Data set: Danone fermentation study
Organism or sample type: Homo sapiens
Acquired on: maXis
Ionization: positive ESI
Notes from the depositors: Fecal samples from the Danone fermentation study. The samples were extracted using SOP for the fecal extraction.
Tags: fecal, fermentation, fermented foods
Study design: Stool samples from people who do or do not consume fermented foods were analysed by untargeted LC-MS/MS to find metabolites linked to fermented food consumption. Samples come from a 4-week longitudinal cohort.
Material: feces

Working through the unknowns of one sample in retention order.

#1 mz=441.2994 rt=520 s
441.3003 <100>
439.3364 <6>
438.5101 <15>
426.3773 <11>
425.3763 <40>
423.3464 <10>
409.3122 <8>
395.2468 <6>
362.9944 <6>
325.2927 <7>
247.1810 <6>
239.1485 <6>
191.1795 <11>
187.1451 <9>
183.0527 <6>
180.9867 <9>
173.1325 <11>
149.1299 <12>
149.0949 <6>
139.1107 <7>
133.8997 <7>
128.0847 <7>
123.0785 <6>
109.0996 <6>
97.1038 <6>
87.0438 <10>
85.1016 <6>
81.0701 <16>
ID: Small ions: 173.1325 C13H17+, 87.0438 C4H7O2+, 85.1016 C6H13+, 81.0701 C6H9+.

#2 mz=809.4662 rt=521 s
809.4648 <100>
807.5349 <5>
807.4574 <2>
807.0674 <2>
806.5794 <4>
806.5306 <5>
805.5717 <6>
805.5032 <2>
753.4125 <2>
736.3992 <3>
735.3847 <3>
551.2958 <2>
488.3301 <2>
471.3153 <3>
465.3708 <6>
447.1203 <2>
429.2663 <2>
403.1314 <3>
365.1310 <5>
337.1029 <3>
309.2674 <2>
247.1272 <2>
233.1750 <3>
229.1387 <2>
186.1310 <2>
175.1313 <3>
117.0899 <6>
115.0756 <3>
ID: Ion formula probably C43H69O14+. This scan alone may not settle the call.

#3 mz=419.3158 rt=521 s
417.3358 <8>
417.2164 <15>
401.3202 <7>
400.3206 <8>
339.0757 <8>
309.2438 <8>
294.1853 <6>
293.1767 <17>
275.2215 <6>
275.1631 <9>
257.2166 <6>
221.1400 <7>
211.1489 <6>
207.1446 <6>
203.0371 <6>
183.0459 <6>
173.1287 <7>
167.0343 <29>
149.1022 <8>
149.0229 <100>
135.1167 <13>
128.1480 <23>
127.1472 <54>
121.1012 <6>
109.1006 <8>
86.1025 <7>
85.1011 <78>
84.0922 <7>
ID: Tentatively Diisononyl phthalate, CC(C)CCCCCCOC(=O)c1ccccc1C(=O)OCCCCCCC(C)C or a related isomer (C26H42O4, [M+H]+). Class: Benzene and substituted derivatives. Confidence 0.59.
Ranked candidates for C26H42O4 [M+H]+: Diisononyl phthalate, CC(C)CCCCCCOC(=O)c1ccccc1C(=O)OCCCCCCC(C)C: 40% | Bis(3,5,5-trimethylhexyl) phthalate, CC(CCOC(=O)c1ccccc1C(=O)OCCC(C)CC(C)(C)C)CC(C)(C)C: 6% | Di(2,6-dimethyl-4-heptyl) phthalate, CC(C)CC(CC(C)C)OC(=O)c1ccccc1C(=O)OC(CC(C)C)CC(C)C: 3% | bis(4,6-dimethylheptyl) benzene-1,2-dicarboxylate, CC(C)CC(C)CCCOC(=O)c1ccccc1C(=O)OCCCC(C)CC(C)C: 3% | not listed: 48%
Peak assignments: 85.1011: C6H13+ | 109.1006: C8H13+ | 121.1012: C9H13+ | 127.1472: C9H19+ | 135.1167: C10H15+ | 149.0229: C8H5O3+ | 167.0343: C8H7O4+ | 211.1489: C16H19+ | 275.1631: C17H23O3+ | 275.2215: C15H31O4+ | 309.2438: C19H33O3+

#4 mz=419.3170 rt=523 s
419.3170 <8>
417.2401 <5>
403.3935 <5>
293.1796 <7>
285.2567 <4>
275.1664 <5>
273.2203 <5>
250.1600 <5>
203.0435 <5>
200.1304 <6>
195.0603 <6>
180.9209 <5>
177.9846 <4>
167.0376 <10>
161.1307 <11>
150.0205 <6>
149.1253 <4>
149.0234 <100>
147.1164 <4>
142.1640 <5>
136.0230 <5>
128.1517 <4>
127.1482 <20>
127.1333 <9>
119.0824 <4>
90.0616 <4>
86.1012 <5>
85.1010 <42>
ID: Likely formula C26H42O4 ([M+H]+, ion C26H43O4+). Confidence 0.88.
Ranked candidates for C26H42O4 [M+H]+: Diisononyl phthalate, CC(C)CCCCCCOC(=O)c1ccccc1C(=O)OCCCCCCC(C)C: 23% | Di(2,6-dimethyl-4-heptyl) phthalate, CC(C)CC(CC(C)C)OC(=O)c1ccccc1C(=O)OC(CC(C)C)CC(C)C: 10% | Dinonyl phthalate, CCCCCCCCCOC(=O)c1ccccc1C(=O)OCCCCCCCCC: 5% | Bis(3,5,5-trimethylhexyl) phthalate, CC(CCOC(=O)c1ccccc1C(=O)OCCC(C)CC(C)(C)C)CC(C)(C)C: 3% | not listed: 59%
Peak assignments: 85.1010: C6H13+ | 127.1482: C9H19+ | 147.1164: C11H15+ | 149.0234: C8H5O3+ | 273.2203: C19H29O+ | 285.2567: C21H33+ | 419.3170: precursor

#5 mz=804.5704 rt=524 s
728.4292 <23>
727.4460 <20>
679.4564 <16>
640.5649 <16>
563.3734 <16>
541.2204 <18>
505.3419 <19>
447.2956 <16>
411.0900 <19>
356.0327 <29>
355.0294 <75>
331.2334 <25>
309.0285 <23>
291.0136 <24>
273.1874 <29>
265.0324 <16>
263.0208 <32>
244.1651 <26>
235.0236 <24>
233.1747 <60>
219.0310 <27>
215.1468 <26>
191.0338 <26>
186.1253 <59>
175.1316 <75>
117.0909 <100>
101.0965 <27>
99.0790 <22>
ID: Small ions: 101.0965 C6H13O+.

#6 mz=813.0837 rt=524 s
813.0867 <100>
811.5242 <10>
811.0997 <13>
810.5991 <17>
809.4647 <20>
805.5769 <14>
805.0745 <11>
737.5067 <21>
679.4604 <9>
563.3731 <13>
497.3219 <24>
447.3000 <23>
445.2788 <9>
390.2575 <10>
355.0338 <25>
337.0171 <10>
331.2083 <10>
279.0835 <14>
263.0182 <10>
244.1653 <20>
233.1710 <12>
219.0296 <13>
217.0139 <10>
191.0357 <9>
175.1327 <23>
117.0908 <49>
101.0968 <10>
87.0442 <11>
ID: Small ions: 101.0968 C6H13O+, 87.0442 C4H7O2+.

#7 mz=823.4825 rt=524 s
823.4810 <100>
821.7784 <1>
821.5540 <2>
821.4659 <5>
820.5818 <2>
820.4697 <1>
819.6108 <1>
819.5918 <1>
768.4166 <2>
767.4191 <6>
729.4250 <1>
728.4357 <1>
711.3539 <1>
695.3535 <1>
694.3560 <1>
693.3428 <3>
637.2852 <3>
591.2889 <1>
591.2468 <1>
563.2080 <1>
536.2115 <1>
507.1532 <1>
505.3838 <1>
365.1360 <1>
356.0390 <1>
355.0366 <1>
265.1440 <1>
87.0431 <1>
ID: Composition C42H72NaO14+; not identified further. This scan alone may not settle the call.

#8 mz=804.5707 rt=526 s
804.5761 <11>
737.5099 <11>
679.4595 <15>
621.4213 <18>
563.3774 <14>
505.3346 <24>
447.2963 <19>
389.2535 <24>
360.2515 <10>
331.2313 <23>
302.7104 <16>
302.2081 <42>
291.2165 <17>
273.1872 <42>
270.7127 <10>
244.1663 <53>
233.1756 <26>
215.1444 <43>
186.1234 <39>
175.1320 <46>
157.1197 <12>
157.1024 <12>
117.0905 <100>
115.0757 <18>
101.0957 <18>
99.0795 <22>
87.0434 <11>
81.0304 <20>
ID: Small ions: 115.0757 C6H11O2+, 87.0434 C4H7O2+.

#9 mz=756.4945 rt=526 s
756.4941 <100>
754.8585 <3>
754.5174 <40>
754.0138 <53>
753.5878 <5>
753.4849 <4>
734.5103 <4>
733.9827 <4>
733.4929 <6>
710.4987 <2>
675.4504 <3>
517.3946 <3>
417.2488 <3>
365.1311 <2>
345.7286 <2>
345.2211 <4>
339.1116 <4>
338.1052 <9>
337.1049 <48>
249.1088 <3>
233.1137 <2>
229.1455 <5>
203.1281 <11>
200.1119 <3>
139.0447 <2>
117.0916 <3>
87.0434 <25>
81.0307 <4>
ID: Small ions: 117.0916 C6H13O2+, 87.0434 C4H7O2+.

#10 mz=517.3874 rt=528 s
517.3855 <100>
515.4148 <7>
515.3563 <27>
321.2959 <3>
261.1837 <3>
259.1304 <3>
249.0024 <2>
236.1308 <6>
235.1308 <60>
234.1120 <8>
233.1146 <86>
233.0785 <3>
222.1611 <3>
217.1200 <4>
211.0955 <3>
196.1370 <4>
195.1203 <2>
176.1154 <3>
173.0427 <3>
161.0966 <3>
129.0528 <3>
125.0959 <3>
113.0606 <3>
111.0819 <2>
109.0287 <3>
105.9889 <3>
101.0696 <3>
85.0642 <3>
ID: Likely formula C30H54O5 ([M+Na]+, ion C30H54NaO5+). Confidence 0.82.
Peak assignments: 217.1200: C12H18NaO2+ | 233.1146: C12H18NaO3+ | 235.1308: C12H20NaO3+ | 517.3855: precursor

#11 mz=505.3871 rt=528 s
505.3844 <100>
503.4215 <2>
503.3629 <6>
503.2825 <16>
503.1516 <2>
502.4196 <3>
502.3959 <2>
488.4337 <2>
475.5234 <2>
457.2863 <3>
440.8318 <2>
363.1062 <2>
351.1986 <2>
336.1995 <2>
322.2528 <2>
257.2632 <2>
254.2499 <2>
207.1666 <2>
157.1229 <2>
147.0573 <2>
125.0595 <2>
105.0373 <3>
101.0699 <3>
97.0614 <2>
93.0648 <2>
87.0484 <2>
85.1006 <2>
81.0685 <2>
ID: Small ions: 157.1229 C9H17O2+, 101.0699 C4H9N2O+, 85.1006 C6H13+.

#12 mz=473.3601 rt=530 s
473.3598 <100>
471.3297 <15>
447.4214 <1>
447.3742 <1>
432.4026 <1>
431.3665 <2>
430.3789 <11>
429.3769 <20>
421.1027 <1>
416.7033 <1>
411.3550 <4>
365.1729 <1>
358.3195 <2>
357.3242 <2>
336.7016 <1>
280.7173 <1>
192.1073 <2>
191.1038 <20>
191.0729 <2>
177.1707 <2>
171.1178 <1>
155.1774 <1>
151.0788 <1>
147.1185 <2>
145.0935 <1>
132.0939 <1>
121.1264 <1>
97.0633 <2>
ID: Ion formula probably C30H49O4+. This scan alone may not settle the call.

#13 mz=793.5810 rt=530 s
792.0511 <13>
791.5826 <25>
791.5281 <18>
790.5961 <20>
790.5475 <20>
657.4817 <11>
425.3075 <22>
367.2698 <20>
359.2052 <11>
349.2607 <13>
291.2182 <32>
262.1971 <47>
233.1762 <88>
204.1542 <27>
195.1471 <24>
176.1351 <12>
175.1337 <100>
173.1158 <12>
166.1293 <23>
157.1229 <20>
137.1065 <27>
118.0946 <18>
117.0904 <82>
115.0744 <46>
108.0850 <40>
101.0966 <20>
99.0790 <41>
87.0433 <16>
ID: Small ions: 157.1229 C9H17O2+, 137.1065 C8H13N2+, 101.0966 C6H13O+, 87.0433 C4H7O2+.

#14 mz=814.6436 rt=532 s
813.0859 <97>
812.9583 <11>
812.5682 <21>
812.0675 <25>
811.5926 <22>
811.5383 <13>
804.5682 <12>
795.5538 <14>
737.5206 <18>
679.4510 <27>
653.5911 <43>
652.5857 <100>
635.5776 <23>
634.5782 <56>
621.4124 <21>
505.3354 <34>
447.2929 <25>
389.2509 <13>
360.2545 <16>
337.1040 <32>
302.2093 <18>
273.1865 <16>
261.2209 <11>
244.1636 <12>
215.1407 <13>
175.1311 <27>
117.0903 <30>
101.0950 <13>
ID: Tentatively the lipid HexCer 40:2;O4 (C46H87NO10, [M+H]+).

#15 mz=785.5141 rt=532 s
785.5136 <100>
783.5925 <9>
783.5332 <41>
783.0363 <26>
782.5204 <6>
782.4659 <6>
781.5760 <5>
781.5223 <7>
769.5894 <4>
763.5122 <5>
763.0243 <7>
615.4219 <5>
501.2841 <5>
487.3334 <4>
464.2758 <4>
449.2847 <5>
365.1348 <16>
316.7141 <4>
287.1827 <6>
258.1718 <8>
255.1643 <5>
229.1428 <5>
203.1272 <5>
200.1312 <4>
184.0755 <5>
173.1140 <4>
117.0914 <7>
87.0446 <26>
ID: Small ions: 117.0914 C6H13O2+, 87.0446 C4H7O2+.

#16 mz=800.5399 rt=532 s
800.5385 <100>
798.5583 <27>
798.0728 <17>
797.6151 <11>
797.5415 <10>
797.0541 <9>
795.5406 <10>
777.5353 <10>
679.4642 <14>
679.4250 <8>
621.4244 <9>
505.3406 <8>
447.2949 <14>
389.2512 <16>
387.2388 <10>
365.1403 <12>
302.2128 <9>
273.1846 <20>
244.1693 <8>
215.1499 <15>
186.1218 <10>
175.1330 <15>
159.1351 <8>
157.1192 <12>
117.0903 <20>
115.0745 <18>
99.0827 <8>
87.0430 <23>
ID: Ion formula probably C43H79NO10P+. This scan alone may not settle the call.

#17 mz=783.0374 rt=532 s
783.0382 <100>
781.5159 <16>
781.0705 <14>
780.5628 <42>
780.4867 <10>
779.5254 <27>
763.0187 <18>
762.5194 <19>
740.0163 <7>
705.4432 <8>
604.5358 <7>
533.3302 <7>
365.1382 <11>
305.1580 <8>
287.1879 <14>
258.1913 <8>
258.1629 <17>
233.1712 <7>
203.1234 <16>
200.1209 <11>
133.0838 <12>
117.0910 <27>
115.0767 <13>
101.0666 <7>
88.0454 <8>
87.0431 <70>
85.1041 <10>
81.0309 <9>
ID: Small ions: 117.0910 C6H13O2+, 87.0431 C4H7O2+.

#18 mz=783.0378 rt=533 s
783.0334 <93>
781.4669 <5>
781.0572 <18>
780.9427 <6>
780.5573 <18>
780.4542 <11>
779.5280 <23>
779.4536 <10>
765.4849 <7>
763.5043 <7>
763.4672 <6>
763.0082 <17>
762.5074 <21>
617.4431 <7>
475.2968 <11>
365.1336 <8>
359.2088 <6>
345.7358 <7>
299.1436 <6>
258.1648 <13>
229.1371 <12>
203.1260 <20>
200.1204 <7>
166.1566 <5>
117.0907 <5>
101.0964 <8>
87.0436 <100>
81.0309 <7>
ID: Small ions: 101.0964 C6H13O+, 87.0436 C4H7O2+.

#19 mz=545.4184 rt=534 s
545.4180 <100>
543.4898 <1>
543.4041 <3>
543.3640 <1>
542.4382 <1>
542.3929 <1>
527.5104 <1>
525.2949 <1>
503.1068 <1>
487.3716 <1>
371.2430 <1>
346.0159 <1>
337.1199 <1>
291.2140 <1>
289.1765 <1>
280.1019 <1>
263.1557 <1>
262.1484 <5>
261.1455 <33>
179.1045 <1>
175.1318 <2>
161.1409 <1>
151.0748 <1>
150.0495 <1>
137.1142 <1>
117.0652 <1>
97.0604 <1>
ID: Ion formula probably C32H58NaO5+. Confidence 0.80.
Peak assignments: 175.1318: C9H19O3+ | 261.1455: C14H22NaO3+ | 545.4180: precursor
